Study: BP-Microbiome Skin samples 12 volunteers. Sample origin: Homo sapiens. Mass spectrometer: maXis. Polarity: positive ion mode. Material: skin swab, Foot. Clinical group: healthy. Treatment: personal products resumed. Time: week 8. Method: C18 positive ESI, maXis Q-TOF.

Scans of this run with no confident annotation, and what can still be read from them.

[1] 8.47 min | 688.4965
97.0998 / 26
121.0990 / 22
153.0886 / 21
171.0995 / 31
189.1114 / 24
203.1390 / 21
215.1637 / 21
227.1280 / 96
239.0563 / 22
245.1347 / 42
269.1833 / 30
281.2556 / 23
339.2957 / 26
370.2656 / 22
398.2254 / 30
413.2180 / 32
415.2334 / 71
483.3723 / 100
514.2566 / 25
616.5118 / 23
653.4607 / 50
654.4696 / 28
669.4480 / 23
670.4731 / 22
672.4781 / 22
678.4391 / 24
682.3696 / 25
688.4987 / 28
Neutral losses: H2O + NH3 to 653.4607. By mass alone: 97.0998 C7H13+. No confident formula. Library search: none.

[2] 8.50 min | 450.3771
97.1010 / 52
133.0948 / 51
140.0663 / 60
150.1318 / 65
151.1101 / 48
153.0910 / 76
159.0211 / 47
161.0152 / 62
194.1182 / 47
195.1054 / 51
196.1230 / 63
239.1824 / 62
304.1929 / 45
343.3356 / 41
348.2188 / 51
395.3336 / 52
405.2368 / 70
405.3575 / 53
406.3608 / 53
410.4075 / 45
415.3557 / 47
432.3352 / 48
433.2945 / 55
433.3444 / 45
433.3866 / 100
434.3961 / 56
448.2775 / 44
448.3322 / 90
Neutral losses: CH3NO to 405.3575. By mass alone: 97.1010 C7H13+. No confident formula. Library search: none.

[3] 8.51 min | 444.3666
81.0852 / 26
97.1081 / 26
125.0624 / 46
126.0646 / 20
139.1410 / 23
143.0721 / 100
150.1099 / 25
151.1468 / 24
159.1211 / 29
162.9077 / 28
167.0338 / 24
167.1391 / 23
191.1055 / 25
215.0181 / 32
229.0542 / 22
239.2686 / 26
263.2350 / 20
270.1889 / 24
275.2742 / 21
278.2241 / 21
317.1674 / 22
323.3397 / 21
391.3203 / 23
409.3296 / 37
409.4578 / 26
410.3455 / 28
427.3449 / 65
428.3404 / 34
Best ion formula, uncertain: C25H50NO5+. A better scan would help confirm this. Much of the strong signal is not assigned to this ion.

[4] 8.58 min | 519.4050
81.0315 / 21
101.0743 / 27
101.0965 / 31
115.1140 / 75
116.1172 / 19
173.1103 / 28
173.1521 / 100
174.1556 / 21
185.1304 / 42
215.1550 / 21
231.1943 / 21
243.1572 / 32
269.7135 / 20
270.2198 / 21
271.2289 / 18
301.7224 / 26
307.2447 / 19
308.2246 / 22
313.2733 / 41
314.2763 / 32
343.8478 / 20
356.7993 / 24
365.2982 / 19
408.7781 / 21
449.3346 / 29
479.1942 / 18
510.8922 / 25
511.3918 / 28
Best ion formula, uncertain: C32H55O5+. Much of the strong signal is not assigned to this ion.

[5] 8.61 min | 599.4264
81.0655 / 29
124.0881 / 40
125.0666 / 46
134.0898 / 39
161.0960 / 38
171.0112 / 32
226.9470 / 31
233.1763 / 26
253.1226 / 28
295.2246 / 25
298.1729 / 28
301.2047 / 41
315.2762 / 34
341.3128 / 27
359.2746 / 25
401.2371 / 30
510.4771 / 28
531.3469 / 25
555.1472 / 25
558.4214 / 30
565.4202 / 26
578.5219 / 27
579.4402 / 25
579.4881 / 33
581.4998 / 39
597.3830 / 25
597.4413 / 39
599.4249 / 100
Best ion formula, uncertain: C35H60NaO6+. This ion alone may not settle the call. Much of the strong signal is not assigned to this ion.

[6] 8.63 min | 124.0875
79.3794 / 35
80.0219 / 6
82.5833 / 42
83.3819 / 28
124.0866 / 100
Best ion formula, uncertain: C6H10N3+. A better scan would help confirm this.

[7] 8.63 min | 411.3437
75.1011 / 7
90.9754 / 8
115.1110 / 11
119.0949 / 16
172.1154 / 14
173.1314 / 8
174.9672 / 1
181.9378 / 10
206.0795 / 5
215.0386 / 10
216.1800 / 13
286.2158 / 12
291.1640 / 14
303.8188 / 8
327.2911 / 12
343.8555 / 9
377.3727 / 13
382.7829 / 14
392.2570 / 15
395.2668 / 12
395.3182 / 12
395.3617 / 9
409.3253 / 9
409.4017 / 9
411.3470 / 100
Ion formula C23H48NaO4+; adduct and structure open. This ion alone may not settle the call.

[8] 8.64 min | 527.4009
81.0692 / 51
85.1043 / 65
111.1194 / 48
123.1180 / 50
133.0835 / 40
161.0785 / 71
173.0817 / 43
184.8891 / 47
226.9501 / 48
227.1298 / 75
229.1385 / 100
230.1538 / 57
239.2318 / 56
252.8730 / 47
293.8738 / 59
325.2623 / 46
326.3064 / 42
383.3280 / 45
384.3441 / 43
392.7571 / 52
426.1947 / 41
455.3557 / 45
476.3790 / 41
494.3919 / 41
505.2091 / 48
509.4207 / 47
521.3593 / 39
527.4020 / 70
By mass alone: 123.1180 C9H15+. No confident formula. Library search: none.

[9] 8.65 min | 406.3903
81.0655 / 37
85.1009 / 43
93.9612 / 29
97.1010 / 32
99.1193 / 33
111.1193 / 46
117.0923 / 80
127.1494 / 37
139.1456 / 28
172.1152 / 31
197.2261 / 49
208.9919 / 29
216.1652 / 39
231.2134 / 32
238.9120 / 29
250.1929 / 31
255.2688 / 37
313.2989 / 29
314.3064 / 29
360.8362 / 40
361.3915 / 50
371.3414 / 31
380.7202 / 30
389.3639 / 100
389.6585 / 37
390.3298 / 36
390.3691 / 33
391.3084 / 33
Ion formula C23H52NO4+; adduct and structure open. A better scan would help confirm this. Much of the strong signal is not assigned to this ion.

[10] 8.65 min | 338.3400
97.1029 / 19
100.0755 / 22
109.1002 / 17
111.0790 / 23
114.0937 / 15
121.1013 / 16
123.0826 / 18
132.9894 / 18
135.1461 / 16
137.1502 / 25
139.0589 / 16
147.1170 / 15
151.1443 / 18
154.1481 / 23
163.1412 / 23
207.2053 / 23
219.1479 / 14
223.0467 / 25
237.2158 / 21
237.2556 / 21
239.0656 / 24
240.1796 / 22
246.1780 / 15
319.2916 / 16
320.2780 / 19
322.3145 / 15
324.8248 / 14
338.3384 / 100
Best ion formula, uncertain: C22H44NO+. A better scan would help confirm this. Much of the strong signal is not assigned to this ion.

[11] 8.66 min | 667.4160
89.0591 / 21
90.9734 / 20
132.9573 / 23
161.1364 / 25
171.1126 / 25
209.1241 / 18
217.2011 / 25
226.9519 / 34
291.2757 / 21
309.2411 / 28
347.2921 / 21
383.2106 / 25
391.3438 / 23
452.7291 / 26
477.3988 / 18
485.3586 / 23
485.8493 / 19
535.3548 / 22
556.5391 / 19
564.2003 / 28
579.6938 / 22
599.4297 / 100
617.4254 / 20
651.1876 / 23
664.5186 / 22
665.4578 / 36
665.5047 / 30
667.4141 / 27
By mass alone: 89.0591 C4H9O2+. Possible markers: 89.0591 (polyethylene glycol unit). No confident formula. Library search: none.

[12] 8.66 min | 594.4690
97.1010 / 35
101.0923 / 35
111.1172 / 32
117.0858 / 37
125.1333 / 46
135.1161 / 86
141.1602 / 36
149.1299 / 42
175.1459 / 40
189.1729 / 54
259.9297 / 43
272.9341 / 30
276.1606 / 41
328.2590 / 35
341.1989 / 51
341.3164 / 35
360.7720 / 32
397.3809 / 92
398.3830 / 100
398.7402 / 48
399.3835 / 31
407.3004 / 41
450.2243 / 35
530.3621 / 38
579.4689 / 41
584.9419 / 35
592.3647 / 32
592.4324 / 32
Best ion formula, uncertain: C35H64NO6+. A better scan would help confirm this.

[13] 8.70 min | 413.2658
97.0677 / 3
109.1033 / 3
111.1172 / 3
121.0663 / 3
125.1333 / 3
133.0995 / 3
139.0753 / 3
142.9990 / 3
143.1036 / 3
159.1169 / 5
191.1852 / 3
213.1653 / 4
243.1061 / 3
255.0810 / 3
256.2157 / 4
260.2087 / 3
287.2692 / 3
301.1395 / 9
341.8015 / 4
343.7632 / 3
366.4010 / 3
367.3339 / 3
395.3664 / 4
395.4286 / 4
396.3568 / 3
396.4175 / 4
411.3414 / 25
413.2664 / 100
Ion formula C24H38NaO4+; adduct and structure open. A better scan would help confirm this.

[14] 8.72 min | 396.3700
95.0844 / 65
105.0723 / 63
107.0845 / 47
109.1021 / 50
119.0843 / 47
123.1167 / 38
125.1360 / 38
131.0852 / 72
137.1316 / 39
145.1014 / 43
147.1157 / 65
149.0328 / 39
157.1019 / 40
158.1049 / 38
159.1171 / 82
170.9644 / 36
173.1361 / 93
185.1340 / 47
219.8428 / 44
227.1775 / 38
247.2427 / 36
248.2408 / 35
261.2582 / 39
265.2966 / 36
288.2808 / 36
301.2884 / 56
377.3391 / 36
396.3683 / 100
Best ion formula, uncertain: C29H47+. The selected precursor is its M+1 isotope peak.

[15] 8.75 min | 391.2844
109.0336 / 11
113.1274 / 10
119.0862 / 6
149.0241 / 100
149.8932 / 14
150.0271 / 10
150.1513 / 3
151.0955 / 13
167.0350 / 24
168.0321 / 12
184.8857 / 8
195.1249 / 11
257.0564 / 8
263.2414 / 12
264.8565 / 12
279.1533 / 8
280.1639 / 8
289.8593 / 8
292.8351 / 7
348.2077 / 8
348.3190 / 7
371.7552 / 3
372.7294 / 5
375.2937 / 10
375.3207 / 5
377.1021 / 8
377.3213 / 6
Ion C24H39O4+, likely [M+H]+ of C24H38O4; structure open. Class: Benzene and substituted derivatives.
Peak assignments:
  167.0350 = C8H7O4+
  151.0955 = C6H15O4+
  149.0241 = C8H5O3+
  119.0862 = C9H11+

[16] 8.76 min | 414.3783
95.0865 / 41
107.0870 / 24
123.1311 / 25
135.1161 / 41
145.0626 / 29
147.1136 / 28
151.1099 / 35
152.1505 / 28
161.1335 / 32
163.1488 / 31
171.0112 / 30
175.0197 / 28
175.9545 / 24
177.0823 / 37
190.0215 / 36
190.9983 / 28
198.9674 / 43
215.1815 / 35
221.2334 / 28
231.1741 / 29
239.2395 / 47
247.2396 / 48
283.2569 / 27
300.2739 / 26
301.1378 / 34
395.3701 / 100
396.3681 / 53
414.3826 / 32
Neutral losses: H2O to 396.3681. By mass alone: 163.1488 C12H19+, 95.0865 C7H11+. No confident formula. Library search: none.

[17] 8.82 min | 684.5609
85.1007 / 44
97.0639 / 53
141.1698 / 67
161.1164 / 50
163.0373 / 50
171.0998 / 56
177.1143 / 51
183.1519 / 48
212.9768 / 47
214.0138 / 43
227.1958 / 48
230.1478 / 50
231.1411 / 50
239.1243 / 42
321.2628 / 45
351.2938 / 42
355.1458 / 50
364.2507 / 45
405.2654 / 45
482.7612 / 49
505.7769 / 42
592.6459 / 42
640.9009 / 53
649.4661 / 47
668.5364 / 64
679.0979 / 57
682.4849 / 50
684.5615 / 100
Best ion formula, uncertain: C36H78NO10+. A better scan would help confirm this. Much of the strong signal is not assigned to this ion.

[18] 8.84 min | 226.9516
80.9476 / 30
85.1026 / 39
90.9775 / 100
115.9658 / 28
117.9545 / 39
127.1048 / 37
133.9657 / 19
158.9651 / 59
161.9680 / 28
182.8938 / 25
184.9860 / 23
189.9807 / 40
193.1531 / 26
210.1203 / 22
Reads as inorganic or metal-containing ion. A better scan would help confirm this.

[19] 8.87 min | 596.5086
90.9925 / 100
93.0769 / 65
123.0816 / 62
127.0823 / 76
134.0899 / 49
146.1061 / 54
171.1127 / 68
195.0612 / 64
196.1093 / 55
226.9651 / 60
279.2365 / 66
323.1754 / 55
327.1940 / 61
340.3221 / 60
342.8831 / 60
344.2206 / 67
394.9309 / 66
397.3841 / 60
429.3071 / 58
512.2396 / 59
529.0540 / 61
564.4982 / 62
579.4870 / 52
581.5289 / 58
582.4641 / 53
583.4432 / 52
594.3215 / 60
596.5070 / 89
Ion formula C32H70NO8+; adduct and structure open. A better scan would help confirm this. Much of the strong signal is not assigned to this ion.
